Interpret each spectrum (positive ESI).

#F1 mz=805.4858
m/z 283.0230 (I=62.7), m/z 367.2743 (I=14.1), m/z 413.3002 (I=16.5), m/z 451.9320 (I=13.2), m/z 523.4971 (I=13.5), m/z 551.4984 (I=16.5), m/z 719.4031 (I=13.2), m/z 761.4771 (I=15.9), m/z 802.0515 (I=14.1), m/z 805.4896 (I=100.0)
Ion formula probably C39H75NaO13P+. Another ion of the same compound would help confirm this. Confidence 0.58. Retention 8.0 min.

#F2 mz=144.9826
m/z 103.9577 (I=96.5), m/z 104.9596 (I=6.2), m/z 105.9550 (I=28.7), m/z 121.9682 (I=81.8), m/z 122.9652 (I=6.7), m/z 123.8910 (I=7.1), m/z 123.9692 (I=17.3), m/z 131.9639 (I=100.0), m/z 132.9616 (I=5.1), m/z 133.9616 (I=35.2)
Reads as inorganic or metal-containing ion. Confidence 0.80. Retention 8.9 min.

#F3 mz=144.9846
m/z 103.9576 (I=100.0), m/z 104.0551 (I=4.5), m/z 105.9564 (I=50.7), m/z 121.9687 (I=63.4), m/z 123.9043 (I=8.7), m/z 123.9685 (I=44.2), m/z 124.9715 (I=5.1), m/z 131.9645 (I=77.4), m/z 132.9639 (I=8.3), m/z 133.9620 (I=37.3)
Reads as inorganic or metal-containing ion. Confidence 0.80. Retention 8.7 min.

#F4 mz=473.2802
m/z 210.1372 (I=13.1), m/z 217.1383 (I=29.6), m/z 229.1579 (I=100.0) [C16H21O+], m/z 230.1641 (I=28.2), m/z 245.1378 (I=14.7), m/z 253.1092 (I=11.2) [C14H13N4O+], m/z 295.0943 (I=11.7), m/z 377.2435 (I=11.0) [C21H33N2O4+ (C4H4N2O lost)], m/z 403.0380 (I=13.5), m/z 465.7220 (I=11.7)
Ion formula probably C25H37N4O5+. This scan alone may not settle the call. Confidence 0.63. Retention 3.0 min.
Ranked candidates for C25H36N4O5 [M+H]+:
  CCC(C)C(NC(=O)C1CCCN1C(=O)C(Cc1ccccc1)NC(=O)C1CCCN1)C(=O)O (in silico), p=10%
  something else, p=90%

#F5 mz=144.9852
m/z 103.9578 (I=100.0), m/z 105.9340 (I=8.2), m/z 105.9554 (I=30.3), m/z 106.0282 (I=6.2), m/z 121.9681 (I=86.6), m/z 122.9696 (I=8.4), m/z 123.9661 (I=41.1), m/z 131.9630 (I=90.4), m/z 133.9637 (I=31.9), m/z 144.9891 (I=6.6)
Reads as inorganic or metal-containing ion. Confidence 0.80. Retention 9.0 min.

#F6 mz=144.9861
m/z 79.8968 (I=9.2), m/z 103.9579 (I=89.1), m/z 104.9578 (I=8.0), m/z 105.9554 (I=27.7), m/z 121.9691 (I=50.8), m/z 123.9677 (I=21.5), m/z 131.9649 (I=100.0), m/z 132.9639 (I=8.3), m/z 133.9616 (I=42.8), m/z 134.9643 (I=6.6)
Reads as inorganic or metal-containing ion. Confidence 0.80. Retention 8.8 min.

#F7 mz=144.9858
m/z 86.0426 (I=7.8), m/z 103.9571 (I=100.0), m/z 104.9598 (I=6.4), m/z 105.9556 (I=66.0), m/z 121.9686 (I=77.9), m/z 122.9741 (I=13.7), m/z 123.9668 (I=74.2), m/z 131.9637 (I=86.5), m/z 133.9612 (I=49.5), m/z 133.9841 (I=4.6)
Reads as inorganic or metal-containing ion. Confidence 0.80. Retention 9.2 min.

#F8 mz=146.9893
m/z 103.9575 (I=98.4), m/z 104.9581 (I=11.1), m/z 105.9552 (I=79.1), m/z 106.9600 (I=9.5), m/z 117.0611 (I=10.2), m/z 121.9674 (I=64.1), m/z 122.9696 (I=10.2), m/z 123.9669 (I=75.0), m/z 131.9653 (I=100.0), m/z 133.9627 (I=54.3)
Reads as inorganic or metal-containing ion. Confidence 0.80. Retention 9.5 min.

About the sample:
Organism listed for the study: Homo sapiens
MS platform: maXis
Sample: medium: BHI
Study: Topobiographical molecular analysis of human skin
